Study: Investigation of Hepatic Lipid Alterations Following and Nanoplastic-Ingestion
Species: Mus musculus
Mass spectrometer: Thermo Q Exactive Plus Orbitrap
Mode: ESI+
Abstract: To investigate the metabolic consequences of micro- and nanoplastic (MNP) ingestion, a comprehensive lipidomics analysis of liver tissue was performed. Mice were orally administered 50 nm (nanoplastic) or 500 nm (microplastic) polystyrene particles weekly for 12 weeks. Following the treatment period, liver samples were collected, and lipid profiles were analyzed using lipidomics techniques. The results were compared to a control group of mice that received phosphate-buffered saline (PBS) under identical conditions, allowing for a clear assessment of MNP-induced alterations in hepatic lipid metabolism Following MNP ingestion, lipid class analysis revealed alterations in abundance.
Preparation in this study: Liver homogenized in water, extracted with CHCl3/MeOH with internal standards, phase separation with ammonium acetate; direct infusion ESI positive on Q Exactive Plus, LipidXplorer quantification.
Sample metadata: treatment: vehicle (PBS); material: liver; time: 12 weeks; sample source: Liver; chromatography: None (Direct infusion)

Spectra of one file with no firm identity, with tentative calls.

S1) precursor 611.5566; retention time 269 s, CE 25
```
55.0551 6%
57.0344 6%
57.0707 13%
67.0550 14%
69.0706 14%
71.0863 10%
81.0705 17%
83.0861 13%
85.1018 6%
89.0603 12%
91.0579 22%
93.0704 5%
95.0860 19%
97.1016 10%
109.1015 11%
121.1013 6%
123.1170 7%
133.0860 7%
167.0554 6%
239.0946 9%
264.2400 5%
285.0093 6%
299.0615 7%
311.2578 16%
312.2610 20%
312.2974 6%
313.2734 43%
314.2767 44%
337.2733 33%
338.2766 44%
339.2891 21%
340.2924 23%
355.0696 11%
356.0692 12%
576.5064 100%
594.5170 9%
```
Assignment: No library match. Formula: undetermined. Fragments with one fitting formula: 109.1015 C8H13+, 97.1016 C7H13+, 95.0860 C7H11+, 93.0704 C7H9+, 89.0603 C4H9O2+, 85.1018 C6H13+, 83.0861 C6H11+, 81.0705 C6H9+, 71.0863 C5H11+, 69.0706 C5H9+, 67.0550 C5H7+, 57.0707 C4H9+, 57.0344 C3H5O+.

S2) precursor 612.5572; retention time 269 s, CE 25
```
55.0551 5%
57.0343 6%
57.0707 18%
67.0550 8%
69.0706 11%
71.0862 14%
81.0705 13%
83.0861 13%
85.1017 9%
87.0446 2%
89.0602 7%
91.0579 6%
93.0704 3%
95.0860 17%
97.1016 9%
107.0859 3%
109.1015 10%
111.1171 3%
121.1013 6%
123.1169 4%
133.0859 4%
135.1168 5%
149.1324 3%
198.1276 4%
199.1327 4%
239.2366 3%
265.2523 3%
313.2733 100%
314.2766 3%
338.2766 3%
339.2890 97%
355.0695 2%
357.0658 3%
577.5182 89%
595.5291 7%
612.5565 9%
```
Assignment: The ion is C37H74NO5+.

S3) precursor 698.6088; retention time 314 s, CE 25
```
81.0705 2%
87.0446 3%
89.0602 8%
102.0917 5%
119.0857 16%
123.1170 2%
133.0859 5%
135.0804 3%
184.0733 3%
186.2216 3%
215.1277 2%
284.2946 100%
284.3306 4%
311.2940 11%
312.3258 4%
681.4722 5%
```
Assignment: Ion formula probably C45H80NO4+. The call may need more than this one scan.

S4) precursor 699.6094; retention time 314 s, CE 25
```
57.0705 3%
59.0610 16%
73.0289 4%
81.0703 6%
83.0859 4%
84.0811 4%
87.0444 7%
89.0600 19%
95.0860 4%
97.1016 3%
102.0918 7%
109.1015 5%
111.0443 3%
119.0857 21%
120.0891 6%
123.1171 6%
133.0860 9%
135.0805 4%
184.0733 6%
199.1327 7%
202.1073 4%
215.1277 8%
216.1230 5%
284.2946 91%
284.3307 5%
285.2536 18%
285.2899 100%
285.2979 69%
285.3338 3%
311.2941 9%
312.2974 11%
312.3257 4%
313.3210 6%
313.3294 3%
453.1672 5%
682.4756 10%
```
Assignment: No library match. Formula: undetermined. Fragments with one fitting formula: 109.1015 C8H13+, 102.0918 C5H12NO+, 89.0600 C4H9O2+, 87.0444 C4H7O2+, 81.0703 C6H9+, 59.0610 C2H7N2+. Often a marker: 89.0600 (polyethylene glycol unit); isomers are possible.

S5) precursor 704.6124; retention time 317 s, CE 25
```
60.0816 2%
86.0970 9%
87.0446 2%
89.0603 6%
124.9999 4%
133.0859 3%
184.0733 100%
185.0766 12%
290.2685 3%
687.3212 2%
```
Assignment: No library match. Formula: undetermined. Fragments with one fitting formula: 89.0603 C4H9O2+, 86.0970 C5H12N+.

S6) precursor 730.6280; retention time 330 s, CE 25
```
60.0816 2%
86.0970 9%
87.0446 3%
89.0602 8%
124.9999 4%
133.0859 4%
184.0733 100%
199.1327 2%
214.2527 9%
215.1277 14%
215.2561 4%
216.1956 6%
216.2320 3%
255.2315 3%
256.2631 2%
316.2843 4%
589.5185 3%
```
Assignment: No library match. Formula: undetermined. Fragments with one fitting formula: 89.0602 C4H9O2+, 86.0970 C5H12N+.

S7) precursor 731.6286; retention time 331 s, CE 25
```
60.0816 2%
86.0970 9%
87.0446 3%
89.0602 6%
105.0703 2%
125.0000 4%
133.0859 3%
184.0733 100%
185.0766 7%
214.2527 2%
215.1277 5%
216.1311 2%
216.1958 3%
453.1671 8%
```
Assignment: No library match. Formula: undetermined. Fragments with one fitting formula: 89.0602 C4H9O2+, 86.0970 C5H12N+.

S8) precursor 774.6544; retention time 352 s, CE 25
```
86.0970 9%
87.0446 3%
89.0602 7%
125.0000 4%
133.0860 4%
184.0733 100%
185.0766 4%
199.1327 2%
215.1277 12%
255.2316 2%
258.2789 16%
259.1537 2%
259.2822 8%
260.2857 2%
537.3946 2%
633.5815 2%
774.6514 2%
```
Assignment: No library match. Formula: undetermined. Fragments with one fitting formula: 89.0602 C4H9O2+, 86.0970 C5H12N+.

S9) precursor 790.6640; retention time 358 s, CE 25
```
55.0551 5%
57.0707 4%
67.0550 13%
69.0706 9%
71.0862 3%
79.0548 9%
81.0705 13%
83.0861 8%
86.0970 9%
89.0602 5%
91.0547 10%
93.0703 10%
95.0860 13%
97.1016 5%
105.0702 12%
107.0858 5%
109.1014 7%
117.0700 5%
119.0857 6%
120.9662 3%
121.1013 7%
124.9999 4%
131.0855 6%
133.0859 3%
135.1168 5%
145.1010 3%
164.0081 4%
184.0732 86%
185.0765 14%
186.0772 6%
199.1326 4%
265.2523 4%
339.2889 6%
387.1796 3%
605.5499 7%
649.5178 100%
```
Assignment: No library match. Formula: undetermined. Fragments with one fitting formula: 107.0858 C8H11+, 105.0702 C8H9+, 97.1016 C7H13+, 95.0860 C7H11+, 93.0703 C7H9+, 91.0547 C7H7+, 89.0602 C4H9O2+, 86.0970 C5H12N+, 83.0861 C6H11+, 81.0705 C6H9+, 79.0548 C6H7+, 69.0706 C5H9+, 67.0550 C5H7+.

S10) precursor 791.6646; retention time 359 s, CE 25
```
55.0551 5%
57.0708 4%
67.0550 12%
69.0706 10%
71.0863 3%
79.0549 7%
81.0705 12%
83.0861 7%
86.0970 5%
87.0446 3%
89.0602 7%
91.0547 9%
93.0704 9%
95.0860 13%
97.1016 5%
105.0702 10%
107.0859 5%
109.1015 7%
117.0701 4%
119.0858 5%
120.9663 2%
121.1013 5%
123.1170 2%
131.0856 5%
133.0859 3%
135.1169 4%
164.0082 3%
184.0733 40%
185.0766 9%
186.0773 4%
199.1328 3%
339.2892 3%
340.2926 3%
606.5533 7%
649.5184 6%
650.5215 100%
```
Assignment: Ion formula probably C44H92N2O7P+. This ion alone may not settle the call.

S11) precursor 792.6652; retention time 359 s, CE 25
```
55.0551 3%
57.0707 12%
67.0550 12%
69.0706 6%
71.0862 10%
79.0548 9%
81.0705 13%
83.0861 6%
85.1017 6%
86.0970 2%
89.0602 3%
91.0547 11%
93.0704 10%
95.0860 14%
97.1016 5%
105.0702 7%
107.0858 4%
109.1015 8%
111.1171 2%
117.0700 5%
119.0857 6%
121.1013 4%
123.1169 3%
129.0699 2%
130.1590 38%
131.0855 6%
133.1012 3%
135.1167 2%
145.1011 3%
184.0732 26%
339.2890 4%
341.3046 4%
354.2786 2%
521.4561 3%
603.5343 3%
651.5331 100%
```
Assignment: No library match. Formula: undetermined. Fragments with one fitting formula: 109.1015 C8H13+, 105.0702 C8H9+, 97.1016 C7H13+, 95.0860 C7H11+, 93.0704 C7H9+, 91.0547 C7H7+, 85.1017 C6H13+, 83.0861 C6H11+, 81.0705 C6H9+, 79.0548 C6H7+, 71.0862 C5H11+, 69.0706 C5H9+, 67.0550 C5H7+, 57.0707 C4H9+.

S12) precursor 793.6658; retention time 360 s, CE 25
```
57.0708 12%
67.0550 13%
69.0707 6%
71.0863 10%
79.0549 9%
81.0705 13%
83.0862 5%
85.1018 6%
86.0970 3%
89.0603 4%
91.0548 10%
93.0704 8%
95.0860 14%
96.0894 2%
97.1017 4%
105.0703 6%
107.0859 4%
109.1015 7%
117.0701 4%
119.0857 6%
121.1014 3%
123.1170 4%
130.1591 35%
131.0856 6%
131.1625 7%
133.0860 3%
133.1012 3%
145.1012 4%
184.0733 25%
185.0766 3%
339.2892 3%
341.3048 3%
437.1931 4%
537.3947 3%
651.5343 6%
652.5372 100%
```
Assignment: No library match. Formula: undetermined. Fragments with one fitting formula: 109.1015 C8H13+, 105.0703 C8H9+, 95.0860 C7H11+, 93.0704 C7H9+, 91.0548 C7H7+, 85.1018 C6H13+, 83.0862 C6H11+, 81.0705 C6H9+, 79.0549 C6H7+, 71.0863 C5H11+, 69.0707 C5H9+, 67.0550 C5H7+, 57.0708 C4H9+.

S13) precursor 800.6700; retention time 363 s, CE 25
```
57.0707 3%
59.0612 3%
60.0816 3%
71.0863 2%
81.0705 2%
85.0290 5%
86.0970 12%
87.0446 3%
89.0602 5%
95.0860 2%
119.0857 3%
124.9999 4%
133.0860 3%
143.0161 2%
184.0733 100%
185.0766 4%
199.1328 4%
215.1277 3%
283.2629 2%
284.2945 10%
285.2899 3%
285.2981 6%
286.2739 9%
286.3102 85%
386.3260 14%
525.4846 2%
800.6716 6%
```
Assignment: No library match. Formula: undetermined. Fragments with one fitting formula: 89.0602 C4H9O2+, 86.0970 C5H12N+.

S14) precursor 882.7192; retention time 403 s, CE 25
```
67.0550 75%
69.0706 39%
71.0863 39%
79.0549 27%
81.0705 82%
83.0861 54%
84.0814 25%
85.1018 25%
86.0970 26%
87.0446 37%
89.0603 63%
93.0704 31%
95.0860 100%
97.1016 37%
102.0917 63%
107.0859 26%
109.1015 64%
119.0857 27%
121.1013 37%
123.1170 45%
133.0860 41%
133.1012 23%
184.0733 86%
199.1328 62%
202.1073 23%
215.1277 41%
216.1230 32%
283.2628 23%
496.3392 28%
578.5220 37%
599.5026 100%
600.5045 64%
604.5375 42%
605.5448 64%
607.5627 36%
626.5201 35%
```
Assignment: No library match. Formula: undetermined. Fragments with one fitting formula: 109.1015 C8H13+, 107.0859 C8H11+, 102.0917 C5H12NO+, 97.1016 C7H13+, 95.0860 C7H11+, 93.0704 C7H9+, 89.0603 C4H9O2+, 87.0446 C4H7O2+, 86.0970 C5H12N+, 85.1018 C6H13+, 84.0814 C5H10N+, 83.0861 C6H11+, 81.0705 C6H9+, 79.0549 C6H7+, 71.0863 C5H11+, 69.0706 C5H9+, 67.0550 C5H7+. Often a marker: 89.0603 (polyethylene glycol unit), 84.0814 (lysine or pipecolate immonium); isomers are possible.

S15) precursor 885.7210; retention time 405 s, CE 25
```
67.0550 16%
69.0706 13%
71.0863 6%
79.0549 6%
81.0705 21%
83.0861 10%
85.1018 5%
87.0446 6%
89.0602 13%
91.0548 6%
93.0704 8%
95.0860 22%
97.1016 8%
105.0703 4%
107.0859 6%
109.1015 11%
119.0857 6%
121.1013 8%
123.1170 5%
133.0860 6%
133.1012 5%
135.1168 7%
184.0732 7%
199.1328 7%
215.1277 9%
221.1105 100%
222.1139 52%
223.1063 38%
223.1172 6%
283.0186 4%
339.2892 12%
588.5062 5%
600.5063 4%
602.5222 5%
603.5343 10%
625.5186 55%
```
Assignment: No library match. Formula: undetermined. Fragments with one fitting formula: 109.1015 C8H13+, 107.0859 C8H11+, 97.1016 C7H13+, 95.0860 C7H11+, 93.0704 C7H9+, 91.0548 C7H7+, 89.0602 C4H9O2+, 87.0446 C4H7O2+, 85.1018 C6H13+, 83.0861 C6H11+, 81.0705 C6H9+, 79.0549 C6H7+, 71.0863 C5H11+, 69.0706 C5H9+, 67.0550 C5H7+.

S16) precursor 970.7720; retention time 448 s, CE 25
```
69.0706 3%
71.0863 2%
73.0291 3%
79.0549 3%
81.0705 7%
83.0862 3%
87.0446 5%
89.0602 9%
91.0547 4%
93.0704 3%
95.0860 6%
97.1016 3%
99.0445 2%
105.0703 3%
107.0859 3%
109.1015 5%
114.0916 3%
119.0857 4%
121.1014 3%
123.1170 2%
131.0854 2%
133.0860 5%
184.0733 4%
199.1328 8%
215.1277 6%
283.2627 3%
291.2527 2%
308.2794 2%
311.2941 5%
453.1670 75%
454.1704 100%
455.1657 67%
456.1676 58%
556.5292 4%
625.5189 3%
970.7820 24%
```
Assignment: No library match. Formula: undetermined. Fragments with one fitting formula: 95.0860 C7H11+, 89.0602 C4H9O2+, 81.0705 C6H9+.
